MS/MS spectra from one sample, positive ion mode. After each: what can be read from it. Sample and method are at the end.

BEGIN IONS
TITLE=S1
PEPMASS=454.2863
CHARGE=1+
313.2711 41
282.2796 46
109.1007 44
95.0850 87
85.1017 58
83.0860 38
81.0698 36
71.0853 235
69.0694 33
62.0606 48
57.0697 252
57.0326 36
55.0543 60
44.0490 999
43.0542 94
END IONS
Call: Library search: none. No confident formula. Small ions: 95.0850 C7H11+, 85.1017 C6H13+, 71.0853 C5H11+, 57.0697 C4H9+, 55.0543 C4H7+, 44.0490 C2H6N+, 43.0542 C3H7+. Retention 420 s.

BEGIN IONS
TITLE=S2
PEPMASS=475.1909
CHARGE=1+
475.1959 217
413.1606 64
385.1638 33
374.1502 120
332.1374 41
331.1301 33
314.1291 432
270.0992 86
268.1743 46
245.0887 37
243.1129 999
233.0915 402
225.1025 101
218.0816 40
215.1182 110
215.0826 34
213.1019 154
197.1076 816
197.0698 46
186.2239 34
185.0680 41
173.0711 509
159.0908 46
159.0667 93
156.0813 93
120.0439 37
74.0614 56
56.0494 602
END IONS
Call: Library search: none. No confident formula. Small ions: 156.0813 C11H10N+, 56.0494 C3H6N+. Retention 421 s.

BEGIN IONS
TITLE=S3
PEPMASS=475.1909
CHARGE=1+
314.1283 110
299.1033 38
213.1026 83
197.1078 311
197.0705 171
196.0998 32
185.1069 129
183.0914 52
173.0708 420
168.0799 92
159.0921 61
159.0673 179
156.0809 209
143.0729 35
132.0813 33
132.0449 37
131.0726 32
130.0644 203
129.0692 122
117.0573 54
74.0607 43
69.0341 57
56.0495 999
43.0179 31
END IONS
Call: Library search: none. Formula candidates: C20H31N2O11+, score 0.26. Small ions: 156.0809 C11H10N+, 130.0644 C9H8N+, 129.0692 C10H9+, 69.0341 C4H5O+, 56.0495 C3H6N+. Possible markers: 130.0644 (indole methylene). Retention 421 s.

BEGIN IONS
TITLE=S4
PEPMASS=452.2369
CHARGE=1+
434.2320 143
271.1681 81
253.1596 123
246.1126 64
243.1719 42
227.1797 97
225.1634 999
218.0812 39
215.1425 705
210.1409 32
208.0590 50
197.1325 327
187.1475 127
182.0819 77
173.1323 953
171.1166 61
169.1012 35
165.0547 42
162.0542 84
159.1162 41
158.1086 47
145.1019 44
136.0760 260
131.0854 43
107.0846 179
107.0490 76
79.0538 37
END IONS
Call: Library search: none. Formula candidates: C22H34N3O7+, score 0.12. Small ions: 173.1323 C13H17+, 171.1166 C13H15+, 136.0760 C8H10NO+. Possible markers: 136.0760 (tyrosine immonium). Retention 421 s.

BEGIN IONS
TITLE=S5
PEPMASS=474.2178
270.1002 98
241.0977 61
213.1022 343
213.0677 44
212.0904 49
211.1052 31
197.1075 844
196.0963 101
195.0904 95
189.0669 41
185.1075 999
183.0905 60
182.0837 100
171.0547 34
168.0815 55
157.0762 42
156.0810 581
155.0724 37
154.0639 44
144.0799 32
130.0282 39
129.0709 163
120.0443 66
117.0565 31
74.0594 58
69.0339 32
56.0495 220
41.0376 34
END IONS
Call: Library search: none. No confident formula. Small ions: 156.0810 C11H10N+, 74.0594 C3H8NO+, 56.0495 C3H6N+. Retention 422 s.

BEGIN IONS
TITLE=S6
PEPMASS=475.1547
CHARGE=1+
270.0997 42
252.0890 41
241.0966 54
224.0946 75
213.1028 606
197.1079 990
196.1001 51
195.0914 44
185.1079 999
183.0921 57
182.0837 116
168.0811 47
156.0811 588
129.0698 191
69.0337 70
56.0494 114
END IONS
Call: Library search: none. Formula candidates: C19H27N2O12+, score 0.22. Small ions: 156.0811 C11H10N+, 129.0698 C10H9+, 69.0337 C4H5O+, 56.0494 C3H6N+. Retention 422 s.

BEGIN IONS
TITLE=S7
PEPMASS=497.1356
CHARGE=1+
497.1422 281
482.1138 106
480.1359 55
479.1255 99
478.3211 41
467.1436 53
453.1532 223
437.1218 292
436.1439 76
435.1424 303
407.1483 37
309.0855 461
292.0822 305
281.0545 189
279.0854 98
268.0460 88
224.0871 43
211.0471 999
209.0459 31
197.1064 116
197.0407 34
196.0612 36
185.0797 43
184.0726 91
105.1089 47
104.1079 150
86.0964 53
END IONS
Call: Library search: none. No confident formula. Small ions: 104.1079 C5H14NO+, 86.0964 C5H12N+. Possible markers: 104.1079 (choline). Retention 423 s.

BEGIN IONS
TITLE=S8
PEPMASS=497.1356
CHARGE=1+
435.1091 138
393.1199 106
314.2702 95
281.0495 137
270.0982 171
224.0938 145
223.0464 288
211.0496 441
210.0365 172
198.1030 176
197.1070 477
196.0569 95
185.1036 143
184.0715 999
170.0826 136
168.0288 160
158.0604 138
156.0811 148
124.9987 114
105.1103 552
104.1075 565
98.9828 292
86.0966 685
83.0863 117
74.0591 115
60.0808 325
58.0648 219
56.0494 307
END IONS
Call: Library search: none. No confident formula. Small ions: 156.0811 C11H10N+, 104.1075 C5H14NO+, 86.0966 C5H12N+, 83.0863 C6H11+, 74.0591 C3H8NO+, 60.0808 C3H10N+, 58.0648 C3H8N+, 56.0494 C3H6N+. Possible markers: 104.1075 (choline). Retention 423 s.

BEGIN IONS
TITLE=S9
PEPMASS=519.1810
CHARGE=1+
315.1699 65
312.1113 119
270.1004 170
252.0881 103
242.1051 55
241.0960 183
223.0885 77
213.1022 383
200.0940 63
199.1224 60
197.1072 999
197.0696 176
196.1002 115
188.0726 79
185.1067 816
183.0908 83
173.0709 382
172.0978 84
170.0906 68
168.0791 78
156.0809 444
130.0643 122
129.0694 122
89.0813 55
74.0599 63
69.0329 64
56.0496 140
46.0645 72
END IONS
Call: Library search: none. No confident formula. Small ions: 156.0809 C11H10N+, 130.0643 C9H8N+, 129.0694 C10H9+, 74.0599 C3H8NO+, 56.0496 C3H6N+, 46.0645 C2H8N+. Retention 423 s.

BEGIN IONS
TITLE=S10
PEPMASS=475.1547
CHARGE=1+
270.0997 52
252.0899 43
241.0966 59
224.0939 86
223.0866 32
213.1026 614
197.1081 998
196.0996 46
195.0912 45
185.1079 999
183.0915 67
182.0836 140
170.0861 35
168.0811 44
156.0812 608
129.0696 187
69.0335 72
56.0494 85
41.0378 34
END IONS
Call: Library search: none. Formula candidates: C19H27N2O12+, score 0.14. Small ions: 156.0812 C11H10N+, 129.0696 C10H9+, 56.0494 C3H6N+. Retention 424 s.

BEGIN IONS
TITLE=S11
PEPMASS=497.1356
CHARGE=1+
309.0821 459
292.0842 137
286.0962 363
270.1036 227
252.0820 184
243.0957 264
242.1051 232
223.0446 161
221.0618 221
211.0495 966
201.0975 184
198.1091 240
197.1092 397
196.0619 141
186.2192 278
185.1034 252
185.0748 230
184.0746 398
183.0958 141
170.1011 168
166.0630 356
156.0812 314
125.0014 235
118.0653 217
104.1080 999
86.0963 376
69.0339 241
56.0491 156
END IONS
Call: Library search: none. No confident formula. Small ions: 156.0812 C11H10N+, 118.0653 C8H8N+, 86.0963 C5H12N+, 69.0339 C4H5O+, 56.0491 C3H6N+. Retention 424 s.

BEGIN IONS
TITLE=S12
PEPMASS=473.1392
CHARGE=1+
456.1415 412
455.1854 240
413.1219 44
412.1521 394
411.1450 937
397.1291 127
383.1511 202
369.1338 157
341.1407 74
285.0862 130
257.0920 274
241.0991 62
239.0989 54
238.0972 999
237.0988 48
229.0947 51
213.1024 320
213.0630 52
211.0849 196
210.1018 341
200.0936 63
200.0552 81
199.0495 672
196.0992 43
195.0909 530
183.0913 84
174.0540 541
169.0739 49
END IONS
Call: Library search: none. Formula candidates: C20H29N2O7S2+, score 0.34; C23H20F3N4O4+, score 0.11. Retention 425 s.

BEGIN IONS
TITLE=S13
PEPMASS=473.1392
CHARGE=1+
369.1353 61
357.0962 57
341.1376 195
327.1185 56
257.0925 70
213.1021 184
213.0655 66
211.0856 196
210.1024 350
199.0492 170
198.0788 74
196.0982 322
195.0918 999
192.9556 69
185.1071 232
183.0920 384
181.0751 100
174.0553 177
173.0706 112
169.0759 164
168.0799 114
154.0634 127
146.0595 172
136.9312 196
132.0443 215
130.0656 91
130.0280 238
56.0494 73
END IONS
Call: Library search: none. No confident formula. Small ions: 130.0656 C9H8N+, 56.0494 C3H6N+. Retention 425 s.

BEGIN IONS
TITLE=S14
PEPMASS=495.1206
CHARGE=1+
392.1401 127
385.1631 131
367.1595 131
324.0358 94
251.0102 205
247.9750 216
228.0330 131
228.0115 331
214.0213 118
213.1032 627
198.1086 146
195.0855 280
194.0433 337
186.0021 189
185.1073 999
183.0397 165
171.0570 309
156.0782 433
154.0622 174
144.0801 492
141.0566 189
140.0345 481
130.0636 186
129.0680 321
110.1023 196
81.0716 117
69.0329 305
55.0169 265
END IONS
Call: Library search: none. No confident formula. Small ions: 144.0801 C10H10N+, 140.0345 C6H6NO3+, 55.0169 C3H3O+. Retention 425 s.

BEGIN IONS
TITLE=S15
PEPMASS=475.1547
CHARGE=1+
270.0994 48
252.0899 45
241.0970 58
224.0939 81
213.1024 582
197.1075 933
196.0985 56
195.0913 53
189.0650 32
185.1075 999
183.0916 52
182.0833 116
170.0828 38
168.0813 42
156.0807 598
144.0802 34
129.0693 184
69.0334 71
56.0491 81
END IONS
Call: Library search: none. Formula candidates: C19H27N2O12+, score 0.24. Small ions: 156.0807 C11H10N+, 129.0693 C10H9+, 56.0491 C3H6N+. Retention 426 s.

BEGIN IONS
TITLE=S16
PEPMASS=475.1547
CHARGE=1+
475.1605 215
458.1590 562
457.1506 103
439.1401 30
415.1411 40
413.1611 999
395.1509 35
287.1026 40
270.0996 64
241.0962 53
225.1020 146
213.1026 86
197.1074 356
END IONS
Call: Tentative composition C25H21N4O6+. What was isolated is the M+2 isotope of that ion. Confidence 0.55. Retention 427 s.

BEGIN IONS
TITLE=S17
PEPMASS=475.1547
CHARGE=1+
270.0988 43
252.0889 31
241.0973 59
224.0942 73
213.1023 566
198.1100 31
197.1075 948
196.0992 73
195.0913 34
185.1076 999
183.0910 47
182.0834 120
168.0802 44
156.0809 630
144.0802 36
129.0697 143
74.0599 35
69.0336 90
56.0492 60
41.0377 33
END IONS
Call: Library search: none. Formula candidates: C19H27N2O12+, score 0.14. Small ions: 156.0809 C11H10N+, 129.0697 C10H9+, 56.0492 C3H6N+. Retention 427 s.

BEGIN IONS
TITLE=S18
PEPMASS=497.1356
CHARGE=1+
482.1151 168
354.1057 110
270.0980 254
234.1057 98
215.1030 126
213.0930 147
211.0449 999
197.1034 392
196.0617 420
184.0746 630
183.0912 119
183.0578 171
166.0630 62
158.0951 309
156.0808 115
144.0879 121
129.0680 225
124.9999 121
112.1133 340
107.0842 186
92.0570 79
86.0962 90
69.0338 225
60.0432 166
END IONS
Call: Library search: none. No confident formula. Small ions: 156.0808 C11H10N+, 86.0962 C5H12N+, 69.0338 C4H5O+, 60.0432 C2H6NO+. Retention 427 s.

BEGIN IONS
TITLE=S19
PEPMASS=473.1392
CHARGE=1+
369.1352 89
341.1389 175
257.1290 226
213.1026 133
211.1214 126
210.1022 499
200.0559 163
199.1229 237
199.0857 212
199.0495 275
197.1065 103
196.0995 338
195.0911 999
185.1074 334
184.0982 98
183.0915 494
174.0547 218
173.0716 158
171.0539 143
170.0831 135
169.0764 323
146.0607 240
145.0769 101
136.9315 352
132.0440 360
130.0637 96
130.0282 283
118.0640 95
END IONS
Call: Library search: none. Formula candidates: C19H25N2O12+, score 0.27. Retention 428 s.

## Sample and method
Sample origin: Penicillium atrosanguineum
MS platform: 6545 Q-TOF LC/MS
Preparation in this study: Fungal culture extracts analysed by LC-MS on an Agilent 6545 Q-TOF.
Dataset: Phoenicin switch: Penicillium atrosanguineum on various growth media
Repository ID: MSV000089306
